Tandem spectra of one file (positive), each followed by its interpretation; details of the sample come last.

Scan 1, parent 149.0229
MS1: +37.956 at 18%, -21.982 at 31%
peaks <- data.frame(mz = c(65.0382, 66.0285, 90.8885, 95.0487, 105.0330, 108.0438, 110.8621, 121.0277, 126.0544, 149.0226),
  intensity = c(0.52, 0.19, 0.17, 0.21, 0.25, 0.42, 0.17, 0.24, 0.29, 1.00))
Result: Ion formula C8H5O3+; adduct and structure open. This scan alone may not settle the call. RT = 1.5 min Collision energy 35.

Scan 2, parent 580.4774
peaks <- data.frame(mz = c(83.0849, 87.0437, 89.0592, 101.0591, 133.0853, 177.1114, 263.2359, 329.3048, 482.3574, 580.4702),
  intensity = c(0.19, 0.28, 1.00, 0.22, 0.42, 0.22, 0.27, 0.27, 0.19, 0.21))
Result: Ion formula probably C31H66NO8+. This scan alone may not settle the call. Confidence 0.88. The spectrum may be mixed. RT = 1.6 min Collision energy 35.
Peak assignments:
- 580.4702 precursor
- 263.2359 C18H31O+
- 101.0591 C5H9O2+
- 87.0437 C4H7O2+
- 83.0849 C6H11+

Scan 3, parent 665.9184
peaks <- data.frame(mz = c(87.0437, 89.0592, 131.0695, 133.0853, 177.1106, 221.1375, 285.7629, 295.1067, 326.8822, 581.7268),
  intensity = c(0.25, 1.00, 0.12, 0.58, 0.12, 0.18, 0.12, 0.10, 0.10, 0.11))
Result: No confident formula. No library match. The spectrum may be mixed. RT = 1.5 min Collision energy 35.

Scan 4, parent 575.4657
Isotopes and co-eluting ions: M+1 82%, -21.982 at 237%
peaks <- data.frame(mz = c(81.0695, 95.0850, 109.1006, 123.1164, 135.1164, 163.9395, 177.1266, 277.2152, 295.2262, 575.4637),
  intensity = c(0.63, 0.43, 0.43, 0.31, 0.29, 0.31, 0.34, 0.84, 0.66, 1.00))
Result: Ion formula probably C36H63O5+. This scan alone may not settle the call. Confidence 0.76. RT = 1.6 min Collision energy 35.
Peak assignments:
- 575.4637 precursor
- 295.2262 C18H31O3+
- 277.2152 C18H29O2+
- 177.1266 C12H17O+
- 135.1164 C10H15+
- 123.1164 C9H15+
- 109.1006 C8H13+
- 95.0850 C7H11+
- 81.0695 C6H9+

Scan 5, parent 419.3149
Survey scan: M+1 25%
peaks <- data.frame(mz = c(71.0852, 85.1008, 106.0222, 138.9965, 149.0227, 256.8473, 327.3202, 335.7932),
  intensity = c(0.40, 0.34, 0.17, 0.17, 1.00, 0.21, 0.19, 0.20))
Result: Likely Diisononyl phthalate, CC(C)CCCCCCOC(=O)c1ccccc1C(=O)OCCCCCCC(C)C or a close isomer (C26H42O4, [M+H]+). Confidence 0.79. RT = 1.6 min Collision energy 35.
Peak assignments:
- 149.0227 C8H5O3+
- 85.1008 C6H13+
- 71.0852 C5H11+
Ranked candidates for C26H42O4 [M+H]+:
- 32% Diisononyl phthalate, CC(C)CCCCCCOC(=O)c1ccccc1C(=O)OCCCCCCC(C)C
- 9% Bis(3,5,5-trimethylhexyl) phthalate, CC(CCOC(=O)c1ccccc1C(=O)OCCC(C)CC(C)(C)C)CC(C)(C)C
- 5% bis(2,4-dimethylheptyl) benzene-1,2-dicarboxylate, CCCC(C)CC(C)COC(=O)c1ccccc1C(=O)OCC(C)CC(C)CCC
- 4% Dinonyl phthalate, CCCCCCCCCOC(=O)c1ccccc1C(=O)OCCCCCCCCC
- 50% not listed

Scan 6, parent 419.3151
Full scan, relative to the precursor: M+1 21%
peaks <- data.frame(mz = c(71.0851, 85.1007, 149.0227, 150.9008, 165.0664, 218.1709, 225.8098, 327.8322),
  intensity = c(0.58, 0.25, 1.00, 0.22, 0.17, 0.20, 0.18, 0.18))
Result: Likely Diisononyl phthalate, CC(C)CCCCCCOC(=O)c1ccccc1C(=O)OCCCCCCC(C)C or a close isomer (C26H42O4, [M+H]+). Confidence 0.80. RT = 1.5 min Collision energy 35.
Peak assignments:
- 149.0227 C8H5O3+
- 85.1007 C6H13+
- 71.0851 C5H11+
Ranked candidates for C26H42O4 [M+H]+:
- 32% Diisononyl phthalate, CC(C)CCCCCCOC(=O)c1ccccc1C(=O)OCCCCCCC(C)C
- 9% Bis(3,5,5-trimethylhexyl) phthalate, CC(CCOC(=O)c1ccccc1C(=O)OCCC(C)CC(C)(C)C)CC(C)(C)C
- 5% bis(2,4-dimethylheptyl) benzene-1,2-dicarboxylate, CCCC(C)CC(C)COC(=O)c1ccccc1C(=O)OCC(C)CC(C)CCC
- 4% Dinonyl phthalate, CCCCCCCCCOC(=O)c1ccccc1C(=O)OCCCCCCCCC
- 50% not listed

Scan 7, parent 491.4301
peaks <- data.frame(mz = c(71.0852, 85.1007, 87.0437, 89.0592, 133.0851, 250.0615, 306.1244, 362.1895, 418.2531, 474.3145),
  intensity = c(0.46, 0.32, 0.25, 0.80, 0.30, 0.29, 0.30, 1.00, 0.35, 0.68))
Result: Ion formula probably C28H59O6+. The spectrum may be mixed. RT = 1.7 min Collision energy 35.

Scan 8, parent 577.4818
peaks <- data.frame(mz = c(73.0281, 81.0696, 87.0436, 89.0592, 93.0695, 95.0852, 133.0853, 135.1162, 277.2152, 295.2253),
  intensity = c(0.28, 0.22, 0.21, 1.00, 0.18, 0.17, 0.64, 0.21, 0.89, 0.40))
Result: Ion formula probably C36H65O5+. This scan alone may not settle the call. Confidence 0.81. The spectrum may be mixed. RT = 1.6 min Collision energy 35.
Peak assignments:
- 295.2253 C18H31O3+
- 277.2152 C18H29O2+
- 135.1162 C10H15+
- 95.0852 C7H11+
- 93.0695 C7H9+
- 87.0436 C4H7O2+
- 81.0696 C6H9+
- 73.0281 C3H5O2+

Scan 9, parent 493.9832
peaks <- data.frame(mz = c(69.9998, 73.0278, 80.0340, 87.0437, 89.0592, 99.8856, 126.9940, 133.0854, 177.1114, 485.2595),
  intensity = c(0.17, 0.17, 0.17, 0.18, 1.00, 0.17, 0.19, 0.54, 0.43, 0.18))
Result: No confident formula. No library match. The spectrum may be mixed. RT = 1.5 min Collision energy 35.

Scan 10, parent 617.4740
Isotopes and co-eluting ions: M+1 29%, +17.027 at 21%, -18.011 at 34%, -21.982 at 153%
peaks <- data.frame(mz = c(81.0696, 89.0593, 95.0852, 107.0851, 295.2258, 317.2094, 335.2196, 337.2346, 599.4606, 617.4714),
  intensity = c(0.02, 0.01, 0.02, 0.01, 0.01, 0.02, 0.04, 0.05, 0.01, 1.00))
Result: C36H66NaO6+; most likely C36H66O6 as [M+Na]+. No structure assigned. This ion alone may not settle the call. Confidence 0.83. RT = 1.7 min Collision energy 35.
Peak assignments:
- 617.4714 precursor
- 599.4606 C36H64NaO5+ (loss of H2O)
- 337.2346 C20H33O4+
- 335.2196 C20H31O4+
- 317.2094 C20H29O3+
- 295.2258 C18H31O3+
- 107.0851 C8H11+
- 95.0852 C7H11+
- 81.0696 C6H9+

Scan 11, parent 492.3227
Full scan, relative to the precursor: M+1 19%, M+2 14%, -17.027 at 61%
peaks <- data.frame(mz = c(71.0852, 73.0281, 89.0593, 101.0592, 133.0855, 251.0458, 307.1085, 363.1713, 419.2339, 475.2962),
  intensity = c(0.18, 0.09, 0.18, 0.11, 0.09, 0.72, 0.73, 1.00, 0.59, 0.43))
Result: Likely bis(2,4-ditert-butylphenyl) hydrogen phosphate, CC(C)(C)c1ccc(OP(=O)(O)Oc2ccc(C(C)(C)C)cc2C(C)(C)C)c(C(C)(C)C)c1 (C28H43O4P, [M+NH4]+). Confidence 0.70. RT = 1.6 min Collision energy 35.
Peak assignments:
- 475.2962 C28H44O4P+ (loss of NH3)
- 363.1713 C20H28O4P+
- 307.1085 C16H20O4P+
- 251.0458 C12H12O4P+
- 71.0852 C5H11+
Ranked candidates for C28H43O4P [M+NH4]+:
- 70% bis(2,4-ditert-butylphenyl) hydrogen phosphate, CC(C)(C)c1ccc(OP(=O)(O)Oc2ccc(C(C)(C)C)cc2C(C)(C)C)c(C(C)(C)C)c1
- 30% not listed

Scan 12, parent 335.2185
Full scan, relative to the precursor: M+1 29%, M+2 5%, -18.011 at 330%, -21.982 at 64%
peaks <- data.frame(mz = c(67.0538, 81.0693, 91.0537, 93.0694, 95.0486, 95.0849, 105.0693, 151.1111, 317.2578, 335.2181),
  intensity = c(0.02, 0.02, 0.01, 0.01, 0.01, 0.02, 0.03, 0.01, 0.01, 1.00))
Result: C18H32NaO4+; most likely C18H32O4 as [M+Na]+. No structure assigned. This ion alone may not settle the call. Confidence 0.86. RT = 1.8 min Collision energy 35.
Peak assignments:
- 335.2181 precursor
- 151.1111 C10H15O+
- 105.0693 C8H9+
- 95.0849 C7H11+
- 95.0486 C6H7O+
- 93.0694 C7H9+
- 91.0537 C7H7+
- 81.0693 C6H9+
- 67.0538 C5H7+

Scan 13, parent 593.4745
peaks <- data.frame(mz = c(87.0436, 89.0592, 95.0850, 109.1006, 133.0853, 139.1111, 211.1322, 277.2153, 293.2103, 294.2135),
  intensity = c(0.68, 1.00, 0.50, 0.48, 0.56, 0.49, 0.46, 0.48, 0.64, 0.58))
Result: Ion formula probably C36H65O6+. Confidence 0.78. The spectrum may be mixed. RT = 1.7 min Collision energy 35.
Peak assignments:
- 293.2103 C18H29O3+
- 277.2153 C18H29O2+
- 211.1322 C12H19O3+
- 139.1111 C9H15O+
- 109.1006 C8H13+
- 95.0850 C7H11+
- 87.0436 C4H7O2+

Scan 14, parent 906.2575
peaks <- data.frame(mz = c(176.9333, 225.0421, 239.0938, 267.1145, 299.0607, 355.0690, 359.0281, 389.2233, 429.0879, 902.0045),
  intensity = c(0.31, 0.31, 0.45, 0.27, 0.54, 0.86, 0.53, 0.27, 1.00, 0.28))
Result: Likely siloxane background ion. This scan alone may not settle the call. Confidence 0.93. The spectrum may be mixed. RT = 1.6 min Collision energy 35.

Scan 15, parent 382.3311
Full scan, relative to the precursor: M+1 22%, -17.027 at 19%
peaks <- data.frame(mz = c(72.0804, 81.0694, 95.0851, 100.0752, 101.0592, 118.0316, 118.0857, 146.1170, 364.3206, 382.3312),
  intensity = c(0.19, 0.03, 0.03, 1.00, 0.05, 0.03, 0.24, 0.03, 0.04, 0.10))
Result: Tentatively the lipid FA 18:1 amide of valine (C23H43NO3, [M+H]+). Confidence 0.55. RT = 1.7 min Collision energy 35.
Peak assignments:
- 382.3312 precursor
- 118.0857 C5H12NO2+
- 101.0592 C5H9O2+
- 100.0752 C5H10NO+
- 72.0804 C4H10N+

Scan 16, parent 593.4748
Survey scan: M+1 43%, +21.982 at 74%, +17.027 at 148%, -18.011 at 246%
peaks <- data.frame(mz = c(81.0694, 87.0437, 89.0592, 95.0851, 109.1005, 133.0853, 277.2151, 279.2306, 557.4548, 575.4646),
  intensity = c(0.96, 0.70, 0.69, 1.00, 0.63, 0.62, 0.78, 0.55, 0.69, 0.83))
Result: Ion formula probably C36H65O6+. Confidence 0.78. RT = 1.8 min Collision energy 35.
Peak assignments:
- 575.4646 C36H63O5+ (loss of H2O)
- 557.4548 C36H61O4+ (loss of 2 H2O)
- 279.2306 C18H31O2+
- 277.2151 C18H29O2+
- 109.1005 C8H13+
- 95.0851 C7H11+
- 87.0437 C4H7O2+
- 81.0694 C6H9+

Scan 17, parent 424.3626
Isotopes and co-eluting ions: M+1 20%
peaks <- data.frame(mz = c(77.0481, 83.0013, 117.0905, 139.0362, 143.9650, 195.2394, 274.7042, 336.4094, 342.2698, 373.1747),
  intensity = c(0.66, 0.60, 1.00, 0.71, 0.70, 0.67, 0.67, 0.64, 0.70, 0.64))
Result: Ion formula probably C22H50NO6+. This scan alone may not settle the call. Much of the strong signal is not assigned to this ion. RT = 1.5 min Collision energy 35.

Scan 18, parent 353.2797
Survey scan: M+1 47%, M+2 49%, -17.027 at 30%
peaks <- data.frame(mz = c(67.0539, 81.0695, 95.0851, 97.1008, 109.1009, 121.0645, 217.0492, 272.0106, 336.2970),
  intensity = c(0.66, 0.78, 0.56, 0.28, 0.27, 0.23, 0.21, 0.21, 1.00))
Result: Ion formula probably C20H37N2O3+. This scan alone may not settle the call. Confidence 0.86. RT = 1.7 min Collision energy 35.
Peak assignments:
- 121.0645 C8H9O+
- 109.1009 C8H13+
- 97.1008 C7H13+
- 95.0851 C7H11+
- 81.0695 C6H9+
- 67.0539 C5H7+

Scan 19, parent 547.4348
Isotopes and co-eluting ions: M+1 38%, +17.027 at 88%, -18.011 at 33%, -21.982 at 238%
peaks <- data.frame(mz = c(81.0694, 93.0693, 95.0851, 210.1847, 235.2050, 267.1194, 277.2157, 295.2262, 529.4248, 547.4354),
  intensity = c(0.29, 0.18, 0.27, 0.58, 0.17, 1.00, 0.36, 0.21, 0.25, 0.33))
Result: No confident formula. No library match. RT = 1.7 min Collision energy 35.

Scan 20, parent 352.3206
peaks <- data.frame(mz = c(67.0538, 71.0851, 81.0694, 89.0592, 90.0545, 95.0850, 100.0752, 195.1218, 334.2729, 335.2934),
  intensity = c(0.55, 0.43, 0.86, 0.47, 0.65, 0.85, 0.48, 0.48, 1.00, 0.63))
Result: Ion formula C22H42NO2+; adduct and structure open. This scan alone may not settle the call. Confidence 0.90. The spectrum may be mixed. RT = 1.8 min Collision energy 35.
Peak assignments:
- 335.2934 C22H39O2+ (loss of NH3)
- 95.0850 C7H11+
- 81.0694 C6H9+
- 71.0851 C5H11+
- 67.0538 C5H7+

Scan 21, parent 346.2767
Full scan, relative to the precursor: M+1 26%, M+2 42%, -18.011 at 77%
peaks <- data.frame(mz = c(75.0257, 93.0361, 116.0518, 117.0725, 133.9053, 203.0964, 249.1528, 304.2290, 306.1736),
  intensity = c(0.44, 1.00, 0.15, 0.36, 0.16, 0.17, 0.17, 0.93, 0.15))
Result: Mass differences fit C3H6 to 304.2290. Formula candidates: C19H40NO2S+, score 0.17. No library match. RT = 1.5 min Collision energy 35.

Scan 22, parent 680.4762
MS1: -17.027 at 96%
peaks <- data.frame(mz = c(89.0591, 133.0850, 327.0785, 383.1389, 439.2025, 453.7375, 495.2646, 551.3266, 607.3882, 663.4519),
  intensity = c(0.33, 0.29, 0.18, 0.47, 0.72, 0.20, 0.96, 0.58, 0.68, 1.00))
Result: Tentatively Tris(2,4-di-tert-butylphenyl)phosphate, CC(C)(C)c1ccc(OP(=O)(Oc2ccc(C(C)(C)C)cc2C(C)(C)C)Oc2ccc(C(C)(C)C)cc2C(C)(C)C)c(C(C)(C)C)c1 (C42H63O4P, [M+NH4]+). Confidence 0.51. RT = 1.5 min Collision energy 35.
Peak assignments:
- 663.4519 C42H64O4P+ (loss of NH3)
- 607.3882 C38H56O4P+ (loss of C4H11N)
- 551.3266 C34H48O4P+
- 495.2646 C30H40O4P+
- 439.2025 C26H32O4P+
- 383.1389 C22H24O4P+
Ranked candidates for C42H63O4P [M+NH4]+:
- 51% Tris(2,4-di-tert-butylphenyl)phosphate, CC(C)(C)c1ccc(OP(=O)(Oc2ccc(C(C)(C)C)cc2C(C)(C)C)Oc2ccc(C(C)(C)C)cc2C(C)(C)C)c(C(C)(C)C)c1
- 49% not listed

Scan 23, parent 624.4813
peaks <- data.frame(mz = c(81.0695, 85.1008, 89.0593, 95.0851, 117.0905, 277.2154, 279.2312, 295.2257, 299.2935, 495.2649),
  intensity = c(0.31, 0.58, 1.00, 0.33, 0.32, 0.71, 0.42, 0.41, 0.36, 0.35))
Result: C36H66NO7+; most likely C36H62O7 as [M+NH4]+. No structure assigned. This scan alone may not settle the call. Confidence 0.87. The spectrum may be mixed. RT = 1.7 min Collision energy 35.
Peak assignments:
- 299.2935 C19H39O2+
- 295.2257 C18H31O3+
- 279.2312 C18H31O2+
- 277.2154 C18H29O2+
- 117.0905 C6H13O2+
- 95.0851 C7H11+
- 85.1008 C6H13+
- 81.0695 C6H9+

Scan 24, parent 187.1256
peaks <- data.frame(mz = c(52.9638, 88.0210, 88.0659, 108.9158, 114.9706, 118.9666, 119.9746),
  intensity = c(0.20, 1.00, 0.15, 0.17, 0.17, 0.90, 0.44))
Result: Ion formula C9H19N2S+; adduct and structure open. This scan alone may not settle the call. Much of the strong signal is not assigned to this ion. RT = 1.6 min Collision energy 35.

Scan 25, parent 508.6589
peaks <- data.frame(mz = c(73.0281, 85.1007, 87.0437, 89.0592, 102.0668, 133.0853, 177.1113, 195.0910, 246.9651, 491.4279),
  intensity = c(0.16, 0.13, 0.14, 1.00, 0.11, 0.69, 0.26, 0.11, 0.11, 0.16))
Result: No confident formula. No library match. The spectrum may be mixed. RT = 1.5 min Collision energy 35.

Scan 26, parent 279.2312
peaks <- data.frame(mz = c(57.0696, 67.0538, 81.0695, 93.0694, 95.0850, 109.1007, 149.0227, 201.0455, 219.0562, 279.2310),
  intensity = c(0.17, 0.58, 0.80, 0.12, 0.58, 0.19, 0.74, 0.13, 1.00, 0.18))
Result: Ion formula C18H31O2+; adduct and structure open. Likely class: Fatty Acyls. Possibly formed in the source. Confidence 0.99. The spectrum may be mixed. RT = 1.7 min Collision energy 35.
Peak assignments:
- 279.2310 precursor
- 109.1007 C8H13+
- 95.0850 C7H11+
- 93.0694 C7H9+
- 81.0695 C6H9+
- 67.0538 C5H7+
- 57.0696 C4H9+

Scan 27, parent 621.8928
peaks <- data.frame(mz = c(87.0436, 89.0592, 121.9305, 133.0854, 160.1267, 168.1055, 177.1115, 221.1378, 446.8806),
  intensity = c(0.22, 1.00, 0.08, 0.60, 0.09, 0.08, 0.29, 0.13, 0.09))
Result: No confident formula. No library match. The spectrum may be mixed. RT = 1.5 min Collision energy 35.

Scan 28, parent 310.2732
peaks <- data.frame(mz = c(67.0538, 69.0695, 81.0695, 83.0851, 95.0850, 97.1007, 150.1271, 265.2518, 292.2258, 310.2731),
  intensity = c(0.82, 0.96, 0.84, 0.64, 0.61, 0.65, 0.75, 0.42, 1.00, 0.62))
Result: Ion formula probably C19H36NO2+. Confidence 0.81. The spectrum may be mixed. RT = 1.8 min Collision energy 35.
Peak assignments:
- 310.2731 precursor
- 265.2518 C18H33O+ (loss of CH3NO)
- 150.1271 C10H16N+
- 97.1007 C7H13+
- 95.0850 C7H11+
- 83.0851 C6H11+
- 81.0695 C6H9+
- 69.0695 C5H9+
- 67.0538 C5H7+

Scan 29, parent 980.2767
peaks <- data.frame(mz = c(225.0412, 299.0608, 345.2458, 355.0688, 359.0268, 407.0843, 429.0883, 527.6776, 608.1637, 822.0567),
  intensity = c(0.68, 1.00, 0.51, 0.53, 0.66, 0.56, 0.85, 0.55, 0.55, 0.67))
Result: Likely siloxane background ion. This scan alone may not settle the call. Confidence 0.93. RT = 1.6 min Collision energy 35.

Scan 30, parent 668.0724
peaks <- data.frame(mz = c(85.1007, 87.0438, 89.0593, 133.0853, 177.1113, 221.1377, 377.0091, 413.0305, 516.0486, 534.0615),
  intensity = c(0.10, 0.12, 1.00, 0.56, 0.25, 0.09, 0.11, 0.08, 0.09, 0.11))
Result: No confident formula. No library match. The spectrum may be mixed. RT = 1.5 min Collision energy 35.

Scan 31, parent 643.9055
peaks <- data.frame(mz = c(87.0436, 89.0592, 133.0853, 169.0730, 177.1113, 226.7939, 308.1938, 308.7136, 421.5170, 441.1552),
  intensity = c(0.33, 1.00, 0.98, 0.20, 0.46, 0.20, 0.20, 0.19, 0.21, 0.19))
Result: No confident formula. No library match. The spectrum may be mixed. RT = 1.6 min Collision energy 35.

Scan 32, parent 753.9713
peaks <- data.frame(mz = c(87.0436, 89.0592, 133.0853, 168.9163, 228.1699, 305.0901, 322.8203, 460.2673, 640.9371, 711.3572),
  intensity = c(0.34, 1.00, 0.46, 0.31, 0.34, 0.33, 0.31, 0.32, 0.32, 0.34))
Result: No confident formula. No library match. The spectrum may be mixed. RT = 1.5 min Collision energy 35.

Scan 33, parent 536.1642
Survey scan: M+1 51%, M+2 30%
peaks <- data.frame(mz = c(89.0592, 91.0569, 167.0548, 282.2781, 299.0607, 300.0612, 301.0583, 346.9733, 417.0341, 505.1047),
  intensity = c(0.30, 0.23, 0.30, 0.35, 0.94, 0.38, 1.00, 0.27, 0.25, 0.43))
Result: No confident formula. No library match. RT = 1.6 min Collision energy 35.

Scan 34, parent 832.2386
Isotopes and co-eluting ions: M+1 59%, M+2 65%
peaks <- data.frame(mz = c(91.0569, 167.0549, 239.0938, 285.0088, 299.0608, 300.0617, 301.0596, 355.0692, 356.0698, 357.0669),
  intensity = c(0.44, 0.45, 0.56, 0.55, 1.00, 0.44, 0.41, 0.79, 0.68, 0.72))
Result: Likely siloxane background ion. This scan alone may not settle the call. Confidence 0.93. RT = 1.6 min Collision energy 35.

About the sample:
Sample origin: Homo sapiens
Mass spectrometer: Obitrap ID-X Tribrid
Run details: time: 872 days post-mortem; clinical group: deceased body donor; material: tibial bone; decomposition stage: Skeletonised; method: HILIC, positive ESI, metabolomics
Title: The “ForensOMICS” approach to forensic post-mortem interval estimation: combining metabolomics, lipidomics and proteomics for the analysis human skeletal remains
